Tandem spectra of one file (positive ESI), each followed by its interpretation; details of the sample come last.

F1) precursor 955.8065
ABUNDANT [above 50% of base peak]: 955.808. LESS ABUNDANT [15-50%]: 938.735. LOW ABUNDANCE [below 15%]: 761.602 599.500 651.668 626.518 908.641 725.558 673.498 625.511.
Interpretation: Tentative composition C59H107N2O7+. This ion alone may not settle the call. tR 10.1 min.

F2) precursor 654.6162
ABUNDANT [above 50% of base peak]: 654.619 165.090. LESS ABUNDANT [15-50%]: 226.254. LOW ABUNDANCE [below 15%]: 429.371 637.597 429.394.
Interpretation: Tentative composition C42H81NNaO2+. This ion alone may not settle the call. tR 10.3 min.

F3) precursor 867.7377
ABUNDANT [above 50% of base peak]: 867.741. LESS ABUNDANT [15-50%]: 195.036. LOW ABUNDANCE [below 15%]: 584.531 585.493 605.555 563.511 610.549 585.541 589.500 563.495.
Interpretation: Ion formula C54H100NaO6+; adduct and structure open. This ion alone may not settle the call. tR 10.5 min.

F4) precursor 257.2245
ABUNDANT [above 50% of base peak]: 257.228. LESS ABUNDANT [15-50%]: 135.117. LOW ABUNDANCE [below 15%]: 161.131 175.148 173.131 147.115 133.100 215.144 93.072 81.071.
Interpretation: [M+H-2H2O]+ of C19H32O2; best candidate, uncertain: Androstane-3,17-diol, CC12CCC3C(CCC4CC(O)CCC43C)C1CCC2O. tR 10.6 min.

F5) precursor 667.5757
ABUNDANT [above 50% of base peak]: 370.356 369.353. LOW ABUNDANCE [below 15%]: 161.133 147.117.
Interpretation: Formula candidates: C43H75N2O3+ (score 0.08, explains 100%). tR 10.7 min.

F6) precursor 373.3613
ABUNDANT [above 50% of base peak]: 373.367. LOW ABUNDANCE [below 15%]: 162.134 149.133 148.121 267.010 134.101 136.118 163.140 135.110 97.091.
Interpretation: By mass alone: 149.133 C11H17+. tR 10.7 min.

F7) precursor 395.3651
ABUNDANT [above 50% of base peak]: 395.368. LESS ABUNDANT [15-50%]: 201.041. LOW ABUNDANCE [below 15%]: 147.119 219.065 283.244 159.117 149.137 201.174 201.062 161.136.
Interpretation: Tentative composition C27H48Na+. tR 10.7 min.

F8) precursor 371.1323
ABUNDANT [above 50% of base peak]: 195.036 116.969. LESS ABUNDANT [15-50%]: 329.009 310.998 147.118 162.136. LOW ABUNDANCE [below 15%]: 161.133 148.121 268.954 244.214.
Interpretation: By mass alone: 161.133 C12H17+, 147.118 C11H15+. tR 10.9 min.

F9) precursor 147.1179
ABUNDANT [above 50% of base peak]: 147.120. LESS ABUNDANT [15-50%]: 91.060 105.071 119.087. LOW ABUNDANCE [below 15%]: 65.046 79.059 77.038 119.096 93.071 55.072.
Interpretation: Mass differences fit C2H4 to 119.087, C3H6 to 105.071. By mass alone: 105.071 C8H9+, 77.038 C6H5+. tR 10.9 min.

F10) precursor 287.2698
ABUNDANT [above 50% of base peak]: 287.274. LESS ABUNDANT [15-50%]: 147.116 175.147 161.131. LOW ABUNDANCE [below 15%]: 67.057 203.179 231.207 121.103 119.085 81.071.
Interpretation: Mass differences fit C4H8 to 231.207. By mass alone: 81.071 C6H9+. tR 11.0 min.

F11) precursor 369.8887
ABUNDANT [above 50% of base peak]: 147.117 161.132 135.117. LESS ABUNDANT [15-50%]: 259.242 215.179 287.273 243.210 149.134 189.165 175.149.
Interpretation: By mass alone: 161.132 C12H17+, 147.117 C11H15+, 135.117 C10H15+. tR 11.0 min.

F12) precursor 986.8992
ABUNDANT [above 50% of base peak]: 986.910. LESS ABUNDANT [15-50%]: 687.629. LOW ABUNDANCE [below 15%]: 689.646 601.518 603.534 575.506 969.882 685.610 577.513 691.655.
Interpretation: Tentative composition C63H118NO6+. tR 11.4 min.

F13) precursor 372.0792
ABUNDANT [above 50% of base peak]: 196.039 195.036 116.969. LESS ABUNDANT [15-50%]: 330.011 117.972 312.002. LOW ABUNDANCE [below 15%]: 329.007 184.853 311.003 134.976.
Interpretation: No annotation. tR 12.9 min.

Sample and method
Study organism: Homo sapiens/Rattus norvegicus
Method: QTOF positive mode
Study: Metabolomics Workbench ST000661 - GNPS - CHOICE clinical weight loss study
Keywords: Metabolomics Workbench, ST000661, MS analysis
